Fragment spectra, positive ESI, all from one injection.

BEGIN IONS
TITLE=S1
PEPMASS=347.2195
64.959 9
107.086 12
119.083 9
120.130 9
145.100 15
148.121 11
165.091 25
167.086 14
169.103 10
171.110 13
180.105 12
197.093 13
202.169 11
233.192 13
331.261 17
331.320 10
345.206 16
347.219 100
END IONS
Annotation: Ion formula probably C21H31O4+. A better scan would help confirm this. RT 543 s.

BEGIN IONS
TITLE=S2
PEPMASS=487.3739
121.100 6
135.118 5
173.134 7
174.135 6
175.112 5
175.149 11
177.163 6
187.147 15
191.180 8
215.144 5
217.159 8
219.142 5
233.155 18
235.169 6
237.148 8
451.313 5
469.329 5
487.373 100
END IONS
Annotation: Low-mass fragments fit 135.118 C10H15+. RT 545 s.

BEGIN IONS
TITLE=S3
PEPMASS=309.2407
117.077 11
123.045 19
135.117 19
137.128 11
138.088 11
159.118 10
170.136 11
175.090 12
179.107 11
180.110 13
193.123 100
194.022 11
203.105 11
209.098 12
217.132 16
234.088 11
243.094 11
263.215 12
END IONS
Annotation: Ion formula probably C17H34NaO3+. Another ion of the same compound would help confirm this. Some main peaks are unassigned, so the spectrum may be mixed. RT 548 s.

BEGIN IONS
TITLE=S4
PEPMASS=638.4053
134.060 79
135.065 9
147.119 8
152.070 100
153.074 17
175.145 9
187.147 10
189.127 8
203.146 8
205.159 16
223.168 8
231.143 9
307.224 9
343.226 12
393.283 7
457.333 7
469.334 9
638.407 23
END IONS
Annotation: Ion formula probably C38H56NO7+. RT 565 s.
Assigned peaks: 134.060 C8H8NO+; 152.070 C8H10NO2+; 189.127 C13H17O+; 205.159 C14H21O+; 223.168 C14H23O2+; 343.226 C22H31O3+; 393.283 C20H41O7+; 457.333 C29H45O4+; 638.407 precursor

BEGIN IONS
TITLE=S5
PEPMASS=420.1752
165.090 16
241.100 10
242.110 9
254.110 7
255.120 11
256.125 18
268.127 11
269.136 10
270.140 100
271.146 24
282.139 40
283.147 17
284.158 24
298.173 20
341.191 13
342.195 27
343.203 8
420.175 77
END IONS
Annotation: Formula candidates: C24H26N3O2S+ (score 0.32, explains 100%). RT 571 s.

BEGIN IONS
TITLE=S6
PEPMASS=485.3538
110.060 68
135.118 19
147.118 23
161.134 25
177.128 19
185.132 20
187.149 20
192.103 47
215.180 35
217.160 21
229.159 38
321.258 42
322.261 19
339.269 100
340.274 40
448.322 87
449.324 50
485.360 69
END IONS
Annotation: Low-mass fragments fit 161.134 C12H17+, 147.118 C11H15+. RT 573 s.

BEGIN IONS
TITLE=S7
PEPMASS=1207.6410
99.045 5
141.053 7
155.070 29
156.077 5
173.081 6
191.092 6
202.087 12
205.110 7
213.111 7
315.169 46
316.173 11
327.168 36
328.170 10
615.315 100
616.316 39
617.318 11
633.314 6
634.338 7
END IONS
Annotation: Ion formula C66H88N8NaO12+; adduct and structure open. Another ion of the same compound would help confirm this. Some main peaks are unassigned, so the spectrum may be mixed. RT 580 s.

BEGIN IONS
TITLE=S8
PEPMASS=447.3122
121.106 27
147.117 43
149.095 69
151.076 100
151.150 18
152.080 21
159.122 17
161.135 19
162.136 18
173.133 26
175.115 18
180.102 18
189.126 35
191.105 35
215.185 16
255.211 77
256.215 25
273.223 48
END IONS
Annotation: Ion formula probably C27H43O5+. RT 586 s.

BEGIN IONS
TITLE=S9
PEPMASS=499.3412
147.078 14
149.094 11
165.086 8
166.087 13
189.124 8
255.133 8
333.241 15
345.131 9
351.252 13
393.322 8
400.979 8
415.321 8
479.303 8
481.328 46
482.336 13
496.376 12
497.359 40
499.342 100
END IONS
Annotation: Ion formula probably C31H47O5+. A better scan would help confirm this. RT 586 s.

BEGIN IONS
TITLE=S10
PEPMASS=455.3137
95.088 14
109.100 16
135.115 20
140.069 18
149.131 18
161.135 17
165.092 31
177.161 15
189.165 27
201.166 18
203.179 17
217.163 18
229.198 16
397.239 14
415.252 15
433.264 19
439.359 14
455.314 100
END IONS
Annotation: Ion formula C27H44NaO4+; adduct and structure open. Another ion of the same compound would help confirm this. RT 591 s.

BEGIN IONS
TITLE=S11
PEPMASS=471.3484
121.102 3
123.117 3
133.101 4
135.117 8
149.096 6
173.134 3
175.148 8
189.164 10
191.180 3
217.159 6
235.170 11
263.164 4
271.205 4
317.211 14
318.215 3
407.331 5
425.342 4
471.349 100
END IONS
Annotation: Likely enoxolone, CC1(C(=O)O)CCC2(C)CCC3(C)C(=CC(=O)C4C5(C)CCC(O)C(C)(C)C5CCC43C)C2C1 (C30H46O4, [M+H]+). RT 591 s.
Assigned peaks: 121.102 C9H13+; 123.117 C9H15+; 133.101 C10H13+; 135.117 C10H15+; 149.096 C10H13O+; 173.134 C13H17+; 175.148 C13H19+; 189.164 C14H21+; 191.180 C14H23+; 217.159 C15H21O+; 235.170 C15H23O2+; 263.164 C16H23O3+; 271.205 C19H27O+; 317.211 C20H29O3+; 407.331 C29H43O+; 425.342 C29H45O2+; 471.349 precursor
Candidates for C30H46O4 [M+H]+, with the chance of each: enoxolone, CC1(C(=O)O)CCC2(C)CCC3(C)C(=CC(=O)C4C5(C)CCC(O)C(C)(C)C5CCC43C)C2C1 86%; something else 14%

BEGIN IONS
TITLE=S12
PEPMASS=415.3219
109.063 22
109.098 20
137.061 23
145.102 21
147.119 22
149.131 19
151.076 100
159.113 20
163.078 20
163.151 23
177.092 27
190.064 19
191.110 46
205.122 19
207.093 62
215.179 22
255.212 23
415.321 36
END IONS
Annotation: Ion formula C27H43O3+; adduct and structure open. Some main peaks are unassigned, so the spectrum may be mixed. RT 595 s.

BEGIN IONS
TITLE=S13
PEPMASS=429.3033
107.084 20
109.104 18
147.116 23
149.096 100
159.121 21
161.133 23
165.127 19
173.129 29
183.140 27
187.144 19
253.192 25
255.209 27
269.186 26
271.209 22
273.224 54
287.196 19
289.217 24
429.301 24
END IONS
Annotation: Low-mass fragments fit 161.133 C12H17+, 147.116 C11H15+. RT 599 s.

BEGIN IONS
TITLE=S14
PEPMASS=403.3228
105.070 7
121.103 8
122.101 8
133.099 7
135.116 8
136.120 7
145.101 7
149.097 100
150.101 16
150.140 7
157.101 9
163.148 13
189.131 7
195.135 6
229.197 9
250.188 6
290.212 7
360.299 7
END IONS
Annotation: Ion formula probably C26H43O3+. RT 607 s.

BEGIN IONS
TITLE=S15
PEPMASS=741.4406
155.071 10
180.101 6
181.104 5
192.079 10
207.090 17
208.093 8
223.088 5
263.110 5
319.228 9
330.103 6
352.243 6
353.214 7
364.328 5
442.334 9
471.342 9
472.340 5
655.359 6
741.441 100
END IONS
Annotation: C37H66NaO13+; most likely C37H66O13 as [M+Na]+. No structure assigned. Another ion of the same compound would help confirm this. RT 610 s.
Assigned peaks: 155.071 C8H11O3+; 192.079 C11H12O3+•; 263.110 C9H20NaO7+; 319.228 C20H31O3+; 353.214 C23H29O3+; 471.342 C28H48NaO4+; 741.441 precursor

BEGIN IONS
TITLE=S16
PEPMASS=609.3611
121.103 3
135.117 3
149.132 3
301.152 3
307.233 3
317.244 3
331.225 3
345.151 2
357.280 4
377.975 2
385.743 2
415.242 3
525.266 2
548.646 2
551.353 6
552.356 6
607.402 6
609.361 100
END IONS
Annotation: Ion formula probably C31H54NaO10+. Another ion of the same compound would help confirm this. RT 614 s.

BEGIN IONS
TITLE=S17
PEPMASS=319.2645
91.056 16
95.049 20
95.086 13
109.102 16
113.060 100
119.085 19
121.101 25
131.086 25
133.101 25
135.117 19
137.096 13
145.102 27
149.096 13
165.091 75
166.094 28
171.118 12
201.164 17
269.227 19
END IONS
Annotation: Ion formula probably C21H35O2+. A better scan would help confirm this. RT 632 s.
Assigned peaks: 95.049 C6H7O+; 95.086 C7H11+; 109.102 C8H13+; 113.060 C6H9O2+; 119.085 C9H11+; 121.101 C9H13+; 131.086 C10H11+; 133.101 C10H13+; 135.117 C10H15+; 137.096 C9H13O+; 145.102 C11H13+; 149.096 C10H13O+; 165.091 C10H13O2+; 201.164 C15H21+; 269.227 C20H29+
Candidates for C21H34O2 [M+H]+, with the chance of each: 3alpha-hydroxy-5alpha-pregnan-20-one, CC(=O)C1CCC2C3CCC4CC(O)CCC4(C)C3CCC12C 11%; something else 89%

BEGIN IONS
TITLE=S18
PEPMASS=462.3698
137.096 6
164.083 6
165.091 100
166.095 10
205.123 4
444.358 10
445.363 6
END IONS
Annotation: Precursor loses H2O to 444.358. Formula candidates: C27H48N3O3+ (score 0.78, explains 72%); C25H53NO4P+ (score 0.22, explains 75%). Top candidate: [M+H]+ of C27H47N3O3. Under C27H48N3O3+: assigned ions: 444.358 C27H46N3O2+, 205.123 C13H17O2+, 165.091 C10H13O2+, 137.096 C9H13O+. RT 641 s.

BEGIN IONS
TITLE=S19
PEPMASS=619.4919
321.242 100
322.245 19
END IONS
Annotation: Ion formula probably C36H68NaO6+. RT 646 s.

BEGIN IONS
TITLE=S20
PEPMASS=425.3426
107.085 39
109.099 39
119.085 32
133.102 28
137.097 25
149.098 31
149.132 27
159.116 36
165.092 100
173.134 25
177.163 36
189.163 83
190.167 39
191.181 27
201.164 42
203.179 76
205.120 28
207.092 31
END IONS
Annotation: Ion formula probably C29H45O2+. RT 652 s.
Assigned peaks: 107.085 C8H11+; 119.085 C9H11+; 133.102 C10H13+; 137.097 C9H13O+; 149.132 C11H17+; 159.116 C12H15+; 165.092 C10H13O2+; 177.163 C13H21+; 189.163 C14H21+; 191.181 C14H23+; 201.164 C15H21+; 203.179 C15H23+
Candidates, with the chance of each: C=C(C)C1CCC2(C(=O)O)CCC3C(CCC4C3(C)CCC3C(C)(C)C(O)CCC34C)C12 as [M+H-H2O]+ 7%; CC1CCCC2(C)CCC3(C)C(=CC=C4C5(C)CCCC(C)(C(=O)O)C5CCC43C)C12 as [M+H]+ 5%; something else 88%

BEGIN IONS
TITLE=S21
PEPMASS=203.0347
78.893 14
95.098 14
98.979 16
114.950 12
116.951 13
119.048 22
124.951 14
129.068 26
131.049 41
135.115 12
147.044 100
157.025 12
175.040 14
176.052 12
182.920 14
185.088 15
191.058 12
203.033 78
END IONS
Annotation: C11H7O4+; most likely C11H6O4 as [M+H]+. No structure assigned. RT 659 s.

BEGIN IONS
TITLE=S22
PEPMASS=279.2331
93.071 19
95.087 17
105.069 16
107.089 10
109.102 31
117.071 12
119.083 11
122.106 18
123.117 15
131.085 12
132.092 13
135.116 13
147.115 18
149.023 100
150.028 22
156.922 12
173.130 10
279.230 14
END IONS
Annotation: Ion formula probably C18H31O2+. Some main peaks are unassigned, so the spectrum may be mixed. RT 675 s.

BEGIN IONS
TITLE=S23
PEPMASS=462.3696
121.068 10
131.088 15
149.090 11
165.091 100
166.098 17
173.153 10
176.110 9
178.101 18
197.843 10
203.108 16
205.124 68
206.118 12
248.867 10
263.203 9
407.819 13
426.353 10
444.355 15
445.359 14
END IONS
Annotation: Formula candidates: C25H53NO4P+ (score 0.70, explains 49%). Top candidate: [M+H]+ of C25H52NO4P. RT 687 s.

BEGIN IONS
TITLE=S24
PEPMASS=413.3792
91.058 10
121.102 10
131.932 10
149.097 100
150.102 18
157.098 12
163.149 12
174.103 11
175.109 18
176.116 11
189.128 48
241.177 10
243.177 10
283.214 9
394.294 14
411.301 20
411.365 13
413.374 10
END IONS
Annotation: Ion formula probably C29H49O+. RT 707 s.
Assigned peaks: 121.102 C9H13+; 149.097 C10H13O+; 163.149 C12H19+; 174.103 C12H14O+•; 189.128 C13H17O+; 413.374 precursor

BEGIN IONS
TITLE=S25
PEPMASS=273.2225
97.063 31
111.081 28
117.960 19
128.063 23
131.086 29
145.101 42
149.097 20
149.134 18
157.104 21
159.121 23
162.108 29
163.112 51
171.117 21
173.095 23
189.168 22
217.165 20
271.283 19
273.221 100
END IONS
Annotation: Ion formula C19H29O+; adduct and structure open. RT 712 s.

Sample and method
Source: Homo sapiens
Mass spectrometer: maXis
Study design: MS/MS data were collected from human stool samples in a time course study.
Material: stool
Method: maXis instrument, MS/MS
Data set: Human Stool Study from Human Stool
